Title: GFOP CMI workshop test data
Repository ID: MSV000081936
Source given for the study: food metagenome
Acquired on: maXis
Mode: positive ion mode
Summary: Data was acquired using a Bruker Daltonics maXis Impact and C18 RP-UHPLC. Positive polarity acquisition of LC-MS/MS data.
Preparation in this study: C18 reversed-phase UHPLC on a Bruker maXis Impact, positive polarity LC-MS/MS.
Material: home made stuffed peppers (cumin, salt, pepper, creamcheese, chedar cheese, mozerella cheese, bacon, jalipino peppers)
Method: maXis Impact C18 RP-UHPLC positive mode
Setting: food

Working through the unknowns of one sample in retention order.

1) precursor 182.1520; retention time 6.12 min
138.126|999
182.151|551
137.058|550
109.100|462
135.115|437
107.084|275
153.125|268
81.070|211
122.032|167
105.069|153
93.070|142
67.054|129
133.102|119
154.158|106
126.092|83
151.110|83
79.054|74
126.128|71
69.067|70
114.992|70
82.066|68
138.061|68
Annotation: Neutral losses: CO to 154.158. Small ions: 154.158 C10H20N+, 126.128 C8H16N+. No confident formula. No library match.

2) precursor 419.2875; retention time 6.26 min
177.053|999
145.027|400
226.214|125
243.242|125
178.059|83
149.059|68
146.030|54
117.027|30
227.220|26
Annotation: Ion C24H39N2O4+, likely [M+H]+ of C24H38N2O4; structure open.
Peak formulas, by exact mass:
- 145.027 C9H5O2+
- 149.059 C9H9O2+
- 177.053 C10H9O3+
- 243.242 C14H31N2O+ loss of C10H8O3

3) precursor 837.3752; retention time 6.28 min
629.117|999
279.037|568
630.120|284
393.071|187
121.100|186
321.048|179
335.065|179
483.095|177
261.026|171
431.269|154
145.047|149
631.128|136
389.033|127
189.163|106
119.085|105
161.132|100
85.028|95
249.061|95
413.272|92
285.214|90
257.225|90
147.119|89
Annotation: No confident formula. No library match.

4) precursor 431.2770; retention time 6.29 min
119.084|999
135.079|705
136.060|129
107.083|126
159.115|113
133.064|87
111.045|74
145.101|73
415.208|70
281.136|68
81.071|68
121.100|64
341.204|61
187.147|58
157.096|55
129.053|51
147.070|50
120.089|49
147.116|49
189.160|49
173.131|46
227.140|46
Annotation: Small ions: 145.101 C11H13+, 111.045 C6H7O2+, 81.071 C6H9+. No confident formula. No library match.

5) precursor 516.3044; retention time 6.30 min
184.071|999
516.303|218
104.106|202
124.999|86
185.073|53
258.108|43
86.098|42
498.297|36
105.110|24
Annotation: Ion formula probably C26H47NO7P+. This scan alone may not settle the call.

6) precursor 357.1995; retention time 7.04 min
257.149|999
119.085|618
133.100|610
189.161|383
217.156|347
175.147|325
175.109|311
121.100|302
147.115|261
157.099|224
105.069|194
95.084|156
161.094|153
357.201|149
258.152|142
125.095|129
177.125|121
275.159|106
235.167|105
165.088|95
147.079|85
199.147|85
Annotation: Ion C20H30NaO4+, likely [M+Na]+ of C20H30O4; structure open.
Ranked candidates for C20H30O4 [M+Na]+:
- 18% Crispanone, CC=C(C)C(=O)OC1C=C(C)CCC2(O)C(C(C)C)CC(=O)C12C
- 9% Lapidine, CC=C(C)C(=O)OC1CC(C)=CC(=O)C2(C)CCC(O)(C(C)C)C12
- 73% none of these
Peak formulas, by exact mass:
- 161.094 C9H14NaO+ loss of C11H16O3
- 165.088 C8H14NaO2+ loss of C12H16O2
- 175.109 C10H16NaO+ loss of C10H14O3
- 177.125 C10H18NaO+ loss of C10H12O3
- 217.156 C13H22NaO+ loss of C7H8O3
- 235.167 C13H24NaO2+ loss of C7H6O2
- 357.201 precursor

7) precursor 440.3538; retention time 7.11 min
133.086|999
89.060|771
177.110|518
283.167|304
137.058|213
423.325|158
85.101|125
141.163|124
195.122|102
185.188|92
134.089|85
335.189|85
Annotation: Small ions: 141.163 C10H21+, 89.060 C4H9O2+, 85.101 C6H13+. Often a marker: 89.060 (polyethylene glycol unit); isomers are possible. No confident formula. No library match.

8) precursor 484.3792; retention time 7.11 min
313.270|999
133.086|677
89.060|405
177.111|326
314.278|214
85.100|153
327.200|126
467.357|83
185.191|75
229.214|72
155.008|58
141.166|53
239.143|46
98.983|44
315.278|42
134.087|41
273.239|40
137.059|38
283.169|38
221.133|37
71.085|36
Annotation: Small ions: 89.060 C4H9O2+, 85.100 C6H13+. Often a marker: 89.060 (polyethylene glycol unit); isomers are possible. No confident formula. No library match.

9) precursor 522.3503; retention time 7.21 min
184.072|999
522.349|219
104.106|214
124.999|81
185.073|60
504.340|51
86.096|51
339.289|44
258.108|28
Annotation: The ion is C26H53NO7P+.

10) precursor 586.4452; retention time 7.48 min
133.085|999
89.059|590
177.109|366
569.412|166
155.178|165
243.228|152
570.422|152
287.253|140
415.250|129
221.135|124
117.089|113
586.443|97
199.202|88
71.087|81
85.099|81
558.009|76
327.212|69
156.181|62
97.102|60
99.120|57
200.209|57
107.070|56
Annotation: Small ions: 155.178 C11H23+, 107.070 C4H11O3+, 97.102 C7H13+, 89.059 C4H9O2+, 71.087 C5H11+. Often a marker: 89.059 (polyethylene glycol unit); isomers are possible. No confident formula. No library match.

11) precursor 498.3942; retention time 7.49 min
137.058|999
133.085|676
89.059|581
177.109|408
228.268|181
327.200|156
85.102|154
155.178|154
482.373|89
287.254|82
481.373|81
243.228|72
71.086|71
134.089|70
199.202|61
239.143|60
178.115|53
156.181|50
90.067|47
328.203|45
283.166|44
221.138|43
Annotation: Small ions: 89.059 C4H9O2+, 85.102 C6H13+, 71.086 C5H11+. Often a marker: 89.059 (polyethylene glycol unit); isomers are possible. No confident formula. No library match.

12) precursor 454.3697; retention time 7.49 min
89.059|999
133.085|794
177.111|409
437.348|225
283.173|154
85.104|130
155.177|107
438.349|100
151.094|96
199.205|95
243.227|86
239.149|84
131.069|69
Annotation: Tentatively CCCCCCCCCCCOCCOCCOCCOCCOCCOCCO or a related isomer (C23H48O7, [M+NH4]+).
Ranked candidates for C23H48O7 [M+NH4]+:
- 65% CCCCCCCCCCCOCCOCCOCCOCCOCCOCCO
- 35% none of these
Peak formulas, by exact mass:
- 89.059 C4H9O2+
- 133.085 C6H13O3+
- 199.205 C13H27O+
- 239.149 C10H23O6+
- 283.173 C12H27O7+ loss of C11H25N
- 437.348 C23H49O7+ loss of NH3

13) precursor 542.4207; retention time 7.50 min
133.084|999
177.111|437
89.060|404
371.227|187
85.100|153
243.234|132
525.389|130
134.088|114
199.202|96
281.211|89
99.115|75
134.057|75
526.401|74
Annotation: Ion C27H60NO9+, likely [M+NH4]+ of C27H56O9; structure open. Class: Organooxygen compounds.
Ranked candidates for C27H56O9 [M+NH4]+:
- 44% CCCCCCCCCCCOCCOCCOCCOCCOCCOCCOCCOCCO
- 56% none of these
Peak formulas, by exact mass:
- 85.100 C6H13+
- 89.060 C4H9O2+
- 177.111 C8H17O4+
- 243.234 C15H31O2+
- 281.211 C17H29O3+
- 371.227 C16H35O9+ loss of C11H25N

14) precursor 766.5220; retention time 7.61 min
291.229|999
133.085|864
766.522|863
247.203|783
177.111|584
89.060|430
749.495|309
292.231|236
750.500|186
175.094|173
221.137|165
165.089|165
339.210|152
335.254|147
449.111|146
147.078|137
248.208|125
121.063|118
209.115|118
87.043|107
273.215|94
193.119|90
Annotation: Neutral losses: NH3 to 749.495. Small ions: 89.060 C4H9O2+, 87.043 C4H7O2+. Often a marker: 89.060 (polyethylene glycol unit); isomers are possible. No confident formula. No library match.

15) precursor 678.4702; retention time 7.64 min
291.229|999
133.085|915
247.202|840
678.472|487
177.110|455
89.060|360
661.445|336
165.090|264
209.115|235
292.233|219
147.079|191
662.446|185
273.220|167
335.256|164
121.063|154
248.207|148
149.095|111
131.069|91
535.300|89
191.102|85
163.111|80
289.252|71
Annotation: Ion formula probably C35H69NO9P+. The call may need more than this one scan.

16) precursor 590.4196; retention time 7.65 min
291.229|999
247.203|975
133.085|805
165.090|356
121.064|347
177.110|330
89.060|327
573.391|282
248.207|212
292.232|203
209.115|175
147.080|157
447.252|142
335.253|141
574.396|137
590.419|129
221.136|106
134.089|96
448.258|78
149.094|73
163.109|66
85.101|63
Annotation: Neutral losses: NH3 to 573.391. Small ions: 89.060 C4H9O2+, 85.101 C6H13+. Often a marker: 89.060 (polyethylene glycol unit); isomers are possible. Formula candidates: C30H60N3O6S+ (96% of fragment height). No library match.

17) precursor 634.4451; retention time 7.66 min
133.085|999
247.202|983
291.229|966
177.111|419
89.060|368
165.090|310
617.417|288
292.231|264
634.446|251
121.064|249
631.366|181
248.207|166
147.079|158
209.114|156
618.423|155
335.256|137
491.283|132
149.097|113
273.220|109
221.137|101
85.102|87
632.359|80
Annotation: Tentatively Nonoxynol-9, CCCCCCCCCc1ccc(OCCOCCOCCOCCOCCOCCOCCOCCOCCO)cc1 (C33H60O10, [M+NH4]+).

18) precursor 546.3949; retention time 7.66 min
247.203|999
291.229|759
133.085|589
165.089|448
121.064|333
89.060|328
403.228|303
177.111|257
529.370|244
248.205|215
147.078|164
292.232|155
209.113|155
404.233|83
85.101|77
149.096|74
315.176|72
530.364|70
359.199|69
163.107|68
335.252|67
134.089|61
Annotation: Ion formula probably C29H56NO8+. This scan alone may not settle the call. Some main peaks are unassigned, so the spectrum may be mixed.

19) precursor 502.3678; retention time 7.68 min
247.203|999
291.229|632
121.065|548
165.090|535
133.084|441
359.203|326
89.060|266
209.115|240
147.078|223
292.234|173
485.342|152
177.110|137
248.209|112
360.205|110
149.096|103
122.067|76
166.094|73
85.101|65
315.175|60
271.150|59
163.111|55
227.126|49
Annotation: Neutral losses: NH3 to 485.342. Small ions: 89.060 C4H9O2+, 85.101 C6H13+. Often a marker: 89.060 (polyethylene glycol unit); isomers are possible. No confident formula. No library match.

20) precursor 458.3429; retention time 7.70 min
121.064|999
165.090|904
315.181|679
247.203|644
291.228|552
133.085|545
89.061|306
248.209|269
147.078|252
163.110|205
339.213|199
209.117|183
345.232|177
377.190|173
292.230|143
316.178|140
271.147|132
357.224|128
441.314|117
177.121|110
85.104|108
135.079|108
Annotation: Neutral losses: NH3 to 441.314. Small ions: 89.061 C4H9O2+. Often a marker: 89.061 (polyethylene glycol unit); isomers are possible. No confident formula. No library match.

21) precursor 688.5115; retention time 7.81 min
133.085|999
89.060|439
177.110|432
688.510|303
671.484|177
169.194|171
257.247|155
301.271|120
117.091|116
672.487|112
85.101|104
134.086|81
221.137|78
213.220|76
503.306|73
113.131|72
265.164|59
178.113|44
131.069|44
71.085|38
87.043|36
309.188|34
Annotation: Neutral losses: NH3 to 671.484. Small ions: 169.194 C12H25+, 89.060 C4H9O2+, 85.101 C6H13+. Often a marker: 89.060 (polyethylene glycol unit); isomers are possible. No confident formula. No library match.

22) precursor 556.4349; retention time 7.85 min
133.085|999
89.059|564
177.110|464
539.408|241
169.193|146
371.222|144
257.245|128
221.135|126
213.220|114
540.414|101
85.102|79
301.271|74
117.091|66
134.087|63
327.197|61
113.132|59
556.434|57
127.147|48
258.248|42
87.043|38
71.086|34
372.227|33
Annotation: Neutral losses: NH3 to 539.408. Small ions: 113.132 C8H17+, 89.059 C4H9O2+, 85.102 C6H13+. Often a marker: 89.059 (polyethylene glycol unit); isomers are possible. No confident formula. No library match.
